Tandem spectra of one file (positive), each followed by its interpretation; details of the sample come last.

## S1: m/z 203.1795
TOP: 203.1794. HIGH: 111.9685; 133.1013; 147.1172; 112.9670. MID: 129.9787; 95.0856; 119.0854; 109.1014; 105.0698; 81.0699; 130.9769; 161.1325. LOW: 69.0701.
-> Ion formula C15H23+; adduct and structure open. (p = 1.00). Observed at 7.5 min.
Assigned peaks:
203.1794 = C15H23+ (precursor)
161.1325 = C12H17+ (loss of C3H6)
147.1172 = C11H15+ (loss of C4H8)
133.1013 = C10H13+ (loss of C5H10)
119.0854 = C9H11+ (loss of C6H12)
109.1014 = C8H13+ (loss of C7H10)
105.0698 = C8H9+ (loss of C7H14)
95.0856 = C7H11+ (loss of C8H12)
81.0699 = C6H9+ (loss of C9H14)
69.0701 = C5H9+ (loss of C10H14)

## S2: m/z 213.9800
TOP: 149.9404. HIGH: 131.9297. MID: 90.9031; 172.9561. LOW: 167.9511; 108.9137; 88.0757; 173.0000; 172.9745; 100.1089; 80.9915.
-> Likely inorganic or metal-containing ion. (p = 0.80). Observed at 7.5 min.

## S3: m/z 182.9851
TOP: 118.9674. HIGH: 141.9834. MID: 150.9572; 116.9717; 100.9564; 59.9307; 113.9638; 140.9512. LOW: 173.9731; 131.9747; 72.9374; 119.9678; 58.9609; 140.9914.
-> Likely inorganic or metal-containing ion. (p = 0.80). Observed at 7.5 min.

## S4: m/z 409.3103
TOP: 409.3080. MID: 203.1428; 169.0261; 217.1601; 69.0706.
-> Ion formula probably C28H41O2+. (p = 0.85). Observed at 7.6 min.
Assigned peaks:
409.3080 = C28H41O2+ (precursor)
203.1428 = C14H19O+
69.0706 = C5H9+
Structure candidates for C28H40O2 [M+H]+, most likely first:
0.12 CC(C)(C)C1=CC2CCCCC2C(c2c(O)c(C(C)(C)C)cc3c2CCCC3)=C1O
0.06 CC1CC(=O)CC2(C)C1CCC1(C)C2CC=C2C3=C(CCC(C)(C)C3=O)CCC21C
0.05 CCc1cc(C2(c3cc(CC)c(OC)c(CC)c3)CCCCC2)cc(CC)c1OC
0.04 CC(C)=CC(=C(C)C)c1ccc(OC(OC2CC3CC2C2CCCC32)C(C)C)cc1
0.73 not listed

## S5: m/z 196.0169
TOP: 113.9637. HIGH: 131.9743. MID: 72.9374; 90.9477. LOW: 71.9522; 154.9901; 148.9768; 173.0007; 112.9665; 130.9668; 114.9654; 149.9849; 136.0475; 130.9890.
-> Likely inorganic or metal-containing ion. (p = 0.80). Observed at 7.6 min.

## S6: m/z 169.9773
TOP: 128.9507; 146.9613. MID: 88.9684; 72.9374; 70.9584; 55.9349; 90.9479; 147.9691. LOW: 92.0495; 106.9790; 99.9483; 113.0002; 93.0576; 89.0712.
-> Likely inorganic or metal-containing ion. (p = 0.80). Observed at 7.7 min.

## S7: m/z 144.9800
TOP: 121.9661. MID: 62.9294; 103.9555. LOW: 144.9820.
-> Likely inorganic or metal-containing ion. A better scan would help confirm this. (p = 0.78). Observed at 7.7 min.

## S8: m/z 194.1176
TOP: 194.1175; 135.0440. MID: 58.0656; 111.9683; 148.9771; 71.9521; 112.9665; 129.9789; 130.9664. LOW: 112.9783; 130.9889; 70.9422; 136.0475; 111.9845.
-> Likely formula C11H16NO2 ([M]+, ion C11H16NO2+). (p = 0.75). Observed at 7.8 min.
Assigned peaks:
194.1175 = C11H16NO2+ (precursor)
135.0440 = C8H7O2+ (loss of C3H9N)
58.0656 = C3H8N+ (loss of C8H8O2)
Structure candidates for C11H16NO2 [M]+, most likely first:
0.53 (4-carboxyphenyl)methyl-trimethylazanium, C[N+](C)(C)Cc1ccc(C(=O)O)cc1
0.47 not listed

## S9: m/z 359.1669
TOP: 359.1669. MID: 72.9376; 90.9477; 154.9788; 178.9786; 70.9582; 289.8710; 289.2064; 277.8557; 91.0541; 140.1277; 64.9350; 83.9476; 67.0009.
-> Likely iron adduct ion: FeC17H34NOCl+. A better scan would help confirm this. (p = 0.73). Observed at 7.8 min.

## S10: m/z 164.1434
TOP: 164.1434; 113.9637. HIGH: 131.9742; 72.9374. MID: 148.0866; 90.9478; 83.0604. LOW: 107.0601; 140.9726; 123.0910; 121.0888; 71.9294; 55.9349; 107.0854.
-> Likely inorganic or metal-containing ion. (p = 0.80). Observed at 7.8 min.

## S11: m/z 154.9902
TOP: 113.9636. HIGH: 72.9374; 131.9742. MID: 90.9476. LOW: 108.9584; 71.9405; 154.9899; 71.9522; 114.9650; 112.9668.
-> Likely inorganic or metal-containing ion. (p = 0.80). Observed at 7.8 min.

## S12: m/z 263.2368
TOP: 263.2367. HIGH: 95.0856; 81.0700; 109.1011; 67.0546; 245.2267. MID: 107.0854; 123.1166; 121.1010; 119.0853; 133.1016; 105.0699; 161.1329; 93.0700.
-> Ion formula C18H31O+; adduct and structure open. Likely class: Fatty Acyls. (p = 1.00). Observed at 7.9 min.
Assigned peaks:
263.2367 = C18H31O+ (precursor)
245.2267 = C18H29+ (loss of H2O)
161.1329 = C12H17+ (loss of C6H14O)
133.1016 = C10H13+ (loss of C8H18O)
123.1166 = C9H15+ (loss of C9H16O)
121.1010 = C9H13+ (loss of C9H18O)
119.0853 = C9H11+ (loss of C9H20O)
109.1011 = C8H13+ (loss of C10H18O)
107.0854 = C8H11+ (loss of C10H20O)
105.0699 = C8H9+ (loss of C10H22O)
95.0856 = C7H11+ (loss of C11H20O)
93.0700 = C7H9+ (loss of C11H22O)
81.0700 = C6H9+ (loss of C12H22O)
67.0546 = C5H7+ (loss of C13H24O)

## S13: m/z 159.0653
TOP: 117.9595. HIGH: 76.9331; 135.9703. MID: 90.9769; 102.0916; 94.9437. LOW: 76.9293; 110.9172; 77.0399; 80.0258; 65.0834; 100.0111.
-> Likely inorganic or metal-containing ion. (p = 0.80). Observed at 7.9 min.

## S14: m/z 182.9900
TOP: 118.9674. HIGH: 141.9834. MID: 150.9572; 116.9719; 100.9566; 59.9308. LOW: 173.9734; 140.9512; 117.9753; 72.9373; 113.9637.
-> Likely inorganic or metal-containing ion. (p = 0.80). Observed at 7.9 min.

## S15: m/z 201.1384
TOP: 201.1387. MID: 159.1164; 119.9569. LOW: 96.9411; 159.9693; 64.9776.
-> Ion formula probably C13H17N2+. Observed at 7.9 min.

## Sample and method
Species: Rattus
MS platform: Q Exactive
Preparation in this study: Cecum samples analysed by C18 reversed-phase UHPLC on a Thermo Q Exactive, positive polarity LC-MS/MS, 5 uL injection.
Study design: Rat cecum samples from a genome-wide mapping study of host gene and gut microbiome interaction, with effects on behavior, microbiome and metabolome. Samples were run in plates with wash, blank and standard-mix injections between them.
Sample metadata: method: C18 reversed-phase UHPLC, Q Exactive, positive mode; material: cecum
Study: SEED - Rat Cecum
